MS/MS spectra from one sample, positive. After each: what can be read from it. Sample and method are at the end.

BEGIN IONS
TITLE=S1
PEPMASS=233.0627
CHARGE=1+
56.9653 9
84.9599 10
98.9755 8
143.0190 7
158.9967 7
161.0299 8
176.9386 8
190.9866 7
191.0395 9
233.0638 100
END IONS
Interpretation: Unassigned. RT = 0.3 min

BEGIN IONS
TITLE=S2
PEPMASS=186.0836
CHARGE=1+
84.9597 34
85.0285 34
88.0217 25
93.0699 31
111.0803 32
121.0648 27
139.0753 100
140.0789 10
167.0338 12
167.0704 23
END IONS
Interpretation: Likely formula C9H12O4 ([M+H]+, ion C9H13O4+). What was isolated is the M+1 isotope of that ion. Estimated probability 0.74. RT = 0.7 min

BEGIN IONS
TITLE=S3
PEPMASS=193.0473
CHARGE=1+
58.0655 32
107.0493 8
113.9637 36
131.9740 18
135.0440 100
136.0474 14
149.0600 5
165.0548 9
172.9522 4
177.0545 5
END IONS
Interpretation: Fragments with one fitting formula: 107.0493 C7H7O+, 58.0655 C3H8N+. RT = 1.0 min

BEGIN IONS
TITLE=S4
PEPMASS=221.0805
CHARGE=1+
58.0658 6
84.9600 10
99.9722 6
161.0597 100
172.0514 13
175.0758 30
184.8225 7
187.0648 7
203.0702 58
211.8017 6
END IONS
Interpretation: Neutral losses: H2O to 203.0702, CH2O2 to 175.0758, C2H4O2 to 161.0597. Assigned ions: 203.0702 C12H11O3+, 175.0758 C11H11O2+, 161.0597 C10H9O2+. Likely formula C12H12O4 ([M+H]+, ion C12H13O4+). Estimated probability 0.72. RT = 0.8 min.
Structure candidates for C12H12O4 [M+H]+, most likely first: 2-(6-methoxy-3-oxo-1,2-dihydroinden-1-yl)acetic acid, COc1ccc2c(c1)C(CC(=O)O)CC2=O (0.07); 3-acetyl-6-methoxy-3,4-dihydroisochromen-1-one, COc1ccc2c(c1)CC(C(C)=O)OC2=O (0.04); none of these (0.89)

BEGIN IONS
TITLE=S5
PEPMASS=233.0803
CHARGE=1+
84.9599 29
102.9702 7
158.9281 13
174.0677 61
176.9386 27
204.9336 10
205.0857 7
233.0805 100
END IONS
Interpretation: Neutral losses: CO to 205.0857. Ion formula C13H13O4+; adduct and structure open. RT = 1.1 min

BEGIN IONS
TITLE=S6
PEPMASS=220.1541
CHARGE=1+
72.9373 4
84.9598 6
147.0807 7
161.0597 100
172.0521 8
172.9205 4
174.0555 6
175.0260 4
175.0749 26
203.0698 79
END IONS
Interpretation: Tentative composition C10H22NO4+. Much of the strong signal is not assigned to this ion. RT = 0.4 min

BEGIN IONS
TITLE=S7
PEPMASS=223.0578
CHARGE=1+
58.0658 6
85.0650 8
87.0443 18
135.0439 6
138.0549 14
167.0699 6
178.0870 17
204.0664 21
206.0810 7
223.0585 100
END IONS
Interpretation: Tentative composition C9H12NaO5+. This ion alone may not settle the call. RT = 0.5 min

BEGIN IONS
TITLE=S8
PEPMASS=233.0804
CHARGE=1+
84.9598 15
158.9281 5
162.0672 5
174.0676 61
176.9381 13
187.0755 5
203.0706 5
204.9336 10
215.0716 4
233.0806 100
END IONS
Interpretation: Main product ions: 203.0706 C12H11O3+, 187.0755 C12H11O2+. Likely formula C13H12O4 ([M+H]+, ion C13H13O4+). Likely class: Naphthalenes. Estimated probability 0.71. RT = 1.6 min

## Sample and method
Mass spectrometer: Q Exactive
Preparation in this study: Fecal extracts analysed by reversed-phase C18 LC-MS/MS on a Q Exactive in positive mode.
Run details: run type: medium control
Title: ONR Primary - Rat - fecal
